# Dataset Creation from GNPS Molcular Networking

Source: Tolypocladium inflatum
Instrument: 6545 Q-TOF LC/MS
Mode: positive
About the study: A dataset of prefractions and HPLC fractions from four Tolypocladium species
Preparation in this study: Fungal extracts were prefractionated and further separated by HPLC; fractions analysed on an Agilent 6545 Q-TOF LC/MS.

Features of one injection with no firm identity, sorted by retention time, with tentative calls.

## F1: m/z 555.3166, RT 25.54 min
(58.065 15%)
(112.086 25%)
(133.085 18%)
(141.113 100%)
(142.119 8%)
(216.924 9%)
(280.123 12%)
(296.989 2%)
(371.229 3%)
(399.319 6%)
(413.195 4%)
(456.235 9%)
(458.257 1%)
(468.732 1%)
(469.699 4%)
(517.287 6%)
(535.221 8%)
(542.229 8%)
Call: Fragments with one fitting formula: 112.086 C5H10N3+, 58.065 C3H8N+. Formula: undetermined. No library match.

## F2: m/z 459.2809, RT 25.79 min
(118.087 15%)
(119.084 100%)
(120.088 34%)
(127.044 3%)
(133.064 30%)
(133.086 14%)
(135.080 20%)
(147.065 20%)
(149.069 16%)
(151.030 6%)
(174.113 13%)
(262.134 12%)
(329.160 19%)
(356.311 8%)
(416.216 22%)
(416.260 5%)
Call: Best ion formula, uncertain: C20H43O11+. This ion alone may not settle the call.

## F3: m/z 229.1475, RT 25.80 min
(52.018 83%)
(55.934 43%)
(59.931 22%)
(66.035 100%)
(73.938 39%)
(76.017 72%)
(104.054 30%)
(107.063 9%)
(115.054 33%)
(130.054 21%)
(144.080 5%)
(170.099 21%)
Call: Fragments with one fitting formula: 66.035 C4H4N+, 52.018 C3H2N+. Tentative formulas, best first: C10H21N4S+ (58% of fragment height). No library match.

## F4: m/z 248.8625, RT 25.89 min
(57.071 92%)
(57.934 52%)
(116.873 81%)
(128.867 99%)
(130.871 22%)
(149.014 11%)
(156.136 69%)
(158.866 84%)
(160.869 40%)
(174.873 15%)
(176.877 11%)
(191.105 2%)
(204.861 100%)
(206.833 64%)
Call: Reads as inorganic or metal-containing ion. (p = 0.65)

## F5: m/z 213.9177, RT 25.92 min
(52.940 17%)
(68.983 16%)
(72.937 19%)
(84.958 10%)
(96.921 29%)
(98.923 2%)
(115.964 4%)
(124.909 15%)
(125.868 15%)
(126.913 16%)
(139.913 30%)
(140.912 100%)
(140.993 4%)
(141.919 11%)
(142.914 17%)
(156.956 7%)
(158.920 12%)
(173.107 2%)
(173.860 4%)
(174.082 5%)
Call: Reads as inorganic or metal-containing ion. (p = 0.65)

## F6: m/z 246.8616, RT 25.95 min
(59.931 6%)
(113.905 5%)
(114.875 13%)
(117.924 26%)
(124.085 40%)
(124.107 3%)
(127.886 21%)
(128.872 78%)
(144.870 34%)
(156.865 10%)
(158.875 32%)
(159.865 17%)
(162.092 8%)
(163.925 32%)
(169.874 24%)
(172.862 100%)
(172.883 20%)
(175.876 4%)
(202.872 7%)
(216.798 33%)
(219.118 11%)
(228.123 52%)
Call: Reads as inorganic or metal-containing ion. (p = 0.65)

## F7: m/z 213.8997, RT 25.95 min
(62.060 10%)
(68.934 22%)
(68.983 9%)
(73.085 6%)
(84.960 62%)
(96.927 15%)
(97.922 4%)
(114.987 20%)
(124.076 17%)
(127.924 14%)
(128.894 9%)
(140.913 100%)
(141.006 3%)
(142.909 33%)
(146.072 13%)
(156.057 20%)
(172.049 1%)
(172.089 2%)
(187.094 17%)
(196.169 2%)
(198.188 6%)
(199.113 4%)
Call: Reads as inorganic or metal-containing ion. (p = 0.65)
